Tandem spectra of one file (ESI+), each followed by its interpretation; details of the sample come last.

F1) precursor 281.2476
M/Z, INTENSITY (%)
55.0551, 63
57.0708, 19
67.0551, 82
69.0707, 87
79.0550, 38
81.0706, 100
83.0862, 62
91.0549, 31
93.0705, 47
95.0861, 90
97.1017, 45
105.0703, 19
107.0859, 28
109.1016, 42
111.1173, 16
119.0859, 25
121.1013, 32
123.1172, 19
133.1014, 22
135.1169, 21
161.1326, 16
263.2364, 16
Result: The ion is C18H33O2+. Likely class: Fatty Acyls. Estimated probability 1.00. Energy setting: 27.5.
Peaks: 55.0551 C4H7+; 57.0708 C4H9+; 67.0551 C5H7+; 69.0707 C5H9+; 79.0550 C6H7+; 81.0706 C6H9+; 83.0862 C6H11+; 91.0549 C7H7+; 93.0705 C7H9+; 95.0861 C7H11+; 97.1017 C7H13+; 105.0703 C8H9+; 107.0859 C8H11+; 109.1016 C8H13+; 111.1173 C8H15+; 119.0859 C9H11+; 121.1013 C9H13+; 123.1172 C9H15+; 133.1014 C10H13+; 135.1169 C10H15+

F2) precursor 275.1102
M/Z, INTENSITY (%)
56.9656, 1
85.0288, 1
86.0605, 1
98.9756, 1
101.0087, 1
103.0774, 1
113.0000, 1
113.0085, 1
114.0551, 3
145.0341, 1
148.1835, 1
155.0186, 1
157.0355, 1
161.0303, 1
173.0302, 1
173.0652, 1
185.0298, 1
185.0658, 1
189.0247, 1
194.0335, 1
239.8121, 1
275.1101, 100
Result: By mass alone: 114.0551 C5H8NO2+, 86.0605 C4H8NO+, 85.0288 C4H5O2+. Energy setting: 27.5.

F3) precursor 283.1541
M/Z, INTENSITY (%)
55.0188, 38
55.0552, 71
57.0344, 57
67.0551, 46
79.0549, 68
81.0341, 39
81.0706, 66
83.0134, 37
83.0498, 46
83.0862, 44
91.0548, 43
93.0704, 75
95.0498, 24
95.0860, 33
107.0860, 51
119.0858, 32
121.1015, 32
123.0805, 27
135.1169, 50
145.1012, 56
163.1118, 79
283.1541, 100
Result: C15H23O5+; most likely C15H22O5 as [M+H]+. No structure assigned. Estimated probability 0.79. Energy setting: 27.5.
Peaks: 55.0188 C3H3O+; 55.0552 C4H7+; 57.0344 C3H5O+; 67.0551 C5H7+; 79.0549 C6H7+; 81.0341 C5H5O+; 81.0706 C6H9+; 83.0134 C4H3O2+; 83.0498 C5H7O+; 83.0862 C6H11+; 91.0548 C7H7+; 93.0704 C7H9+; 95.0498 C6H7O+; 95.0860 C7H11+; 107.0860 C8H11+; 119.0858 C9H11+; 121.1015 C9H13+; 123.0805 C8H11O+; 135.1169 C10H15+; 145.1012 C11H13+; 163.1118 C11H15O+; 283.1541 C15H23O5+ precursor

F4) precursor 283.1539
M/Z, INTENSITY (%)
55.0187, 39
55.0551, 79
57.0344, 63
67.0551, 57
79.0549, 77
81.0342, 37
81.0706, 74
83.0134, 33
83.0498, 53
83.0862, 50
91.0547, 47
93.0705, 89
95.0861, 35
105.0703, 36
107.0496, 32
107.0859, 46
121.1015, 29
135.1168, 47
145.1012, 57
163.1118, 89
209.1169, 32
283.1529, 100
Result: C15H23O5+; most likely C15H22O5 as [M+H]+. No structure assigned. Estimated probability 0.81. Energy setting: 27.5.
Peaks: 55.0187 C3H3O+; 55.0551 C4H7+; 57.0344 C3H5O+; 67.0551 C5H7+; 79.0549 C6H7+; 81.0342 C5H5O+; 81.0706 C6H9+; 83.0134 C4H3O2+; 83.0498 C5H7O+; 83.0862 C6H11+; 91.0547 C7H7+; 93.0705 C7H9+; 95.0861 C7H11+; 105.0703 C8H9+; 107.0496 C7H7O+; 107.0859 C8H11+; 121.1015 C9H13+; 135.1168 C10H15+; 145.1012 C11H13+; 163.1118 C11H15O+; 209.1169 C12H17O3+; 283.1529 C15H23O5+ precursor

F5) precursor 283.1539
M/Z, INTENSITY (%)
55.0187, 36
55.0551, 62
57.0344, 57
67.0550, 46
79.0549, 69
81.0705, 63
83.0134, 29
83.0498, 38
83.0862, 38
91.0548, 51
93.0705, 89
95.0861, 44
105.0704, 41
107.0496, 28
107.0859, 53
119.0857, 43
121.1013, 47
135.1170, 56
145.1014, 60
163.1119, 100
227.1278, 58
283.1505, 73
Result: Mass differences fit C6H10O5 to 121.1013. By mass alone: 163.1119 C11H15O+, 145.1014 C11H13+, 135.1170 C10H15+, 121.1013 C9H13+, 119.0857 C9H11+, 107.0859 C8H11+, 107.0496 C7H7O+, 105.0704 C8H9+, 95.0861 C7H11+, 93.0705 C7H9+, 91.0548 C7H7+, 83.0134 C4H3O2+. Often a marker: 91.0548 (benzyl or tropylium); isomers are possible. Energy setting: 27.5.

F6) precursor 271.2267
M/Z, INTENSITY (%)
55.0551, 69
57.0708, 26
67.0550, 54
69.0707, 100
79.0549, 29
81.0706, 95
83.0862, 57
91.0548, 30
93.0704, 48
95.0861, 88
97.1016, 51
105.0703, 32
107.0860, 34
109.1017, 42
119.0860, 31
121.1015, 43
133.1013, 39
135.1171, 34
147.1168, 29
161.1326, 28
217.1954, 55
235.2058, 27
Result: The ion is C16H31O3+. Likely class: Fatty Acyls. Estimated probability 1.00. Energy setting: 27.5.
Peaks: 55.0551 C4H7+; 57.0708 C4H9+; 67.0550 C5H7+; 69.0707 C5H9+; 79.0549 C6H7+; 81.0706 C6H9+; 83.0862 C6H11+; 91.0548 C7H7+; 93.0704 C7H9+; 95.0861 C7H11+; 97.1016 C7H13+; 105.0703 C8H9+; 107.0860 C8H11+; 109.1017 C8H13+; 119.0860 C9H11+; 121.1015 C9H13+; 133.1013 C10H13+; 135.1171 C10H15+; 147.1168 C11H15+; 217.1954 C16H25+; 235.2058 C16H27O+

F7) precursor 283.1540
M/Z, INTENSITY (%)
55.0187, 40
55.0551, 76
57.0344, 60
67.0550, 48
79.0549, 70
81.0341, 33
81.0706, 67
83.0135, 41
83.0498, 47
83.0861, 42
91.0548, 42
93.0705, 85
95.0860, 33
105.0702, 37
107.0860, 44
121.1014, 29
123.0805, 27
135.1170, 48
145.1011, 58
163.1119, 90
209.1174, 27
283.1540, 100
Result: C15H23O5+; most likely C15H22O5 as [M+H]+. No structure assigned. Estimated probability 0.79. Energy setting: 27.5.
Peaks: 55.0187 C3H3O+; 55.0551 C4H7+; 57.0344 C3H5O+; 67.0550 C5H7+; 79.0549 C6H7+; 81.0341 C5H5O+; 81.0706 C6H9+; 83.0135 C4H3O2+; 83.0498 C5H7O+; 83.0861 C6H11+; 91.0548 C7H7+; 93.0705 C7H9+; 95.0860 C7H11+; 105.0702 C8H9+; 107.0860 C8H11+; 121.1014 C9H13+; 123.0805 C8H11O+; 135.1170 C10H15+; 145.1011 C11H13+; 163.1119 C11H15O+; 209.1174 C12H17O3+; 283.1540 C15H23O5+ precursor

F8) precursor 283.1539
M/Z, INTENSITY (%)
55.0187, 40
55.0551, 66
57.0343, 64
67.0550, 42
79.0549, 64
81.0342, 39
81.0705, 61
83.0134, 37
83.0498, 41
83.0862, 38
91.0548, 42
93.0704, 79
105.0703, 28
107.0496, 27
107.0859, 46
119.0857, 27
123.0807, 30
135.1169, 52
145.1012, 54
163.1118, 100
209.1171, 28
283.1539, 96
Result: C15H23O5+; most likely C15H22O5 as [M+H]+. No structure assigned. Estimated probability 0.81. Energy setting: 27.5.
Peaks: 55.0187 C3H3O+; 55.0551 C4H7+; 57.0343 C3H5O+; 67.0550 C5H7+; 79.0549 C6H7+; 81.0342 C5H5O+; 81.0705 C6H9+; 83.0134 C4H3O2+; 83.0498 C5H7O+; 83.0862 C6H11+; 91.0548 C7H7+; 93.0704 C7H9+; 105.0703 C8H9+; 107.0496 C7H7O+; 107.0859 C8H11+; 119.0857 C9H11+; 123.0807 C8H11O+; 135.1169 C10H15+; 145.1012 C11H13+; 163.1118 C11H15O+; 209.1171 C12H17O3+; 283.1539 C15H23O5+ precursor

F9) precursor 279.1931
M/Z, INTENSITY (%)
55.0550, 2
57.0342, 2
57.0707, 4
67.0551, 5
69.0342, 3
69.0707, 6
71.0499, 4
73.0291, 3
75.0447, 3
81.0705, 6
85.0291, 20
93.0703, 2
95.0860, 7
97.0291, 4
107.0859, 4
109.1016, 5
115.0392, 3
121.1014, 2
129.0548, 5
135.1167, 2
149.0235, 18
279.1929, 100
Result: By mass alone: 129.0548 C6H9O3+, 115.0392 C5H7O3+, 109.1016 C8H13+, 95.0860 C7H11+, 85.0291 C4H5O2+, 81.0705 C6H9+. Energy setting: 27.5.

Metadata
Study organism: Ilex latifolia
MS platform: Q Exactive
Dataset: Reference metabolome of Ilex latifolia, several tissues, redundant spectra removed
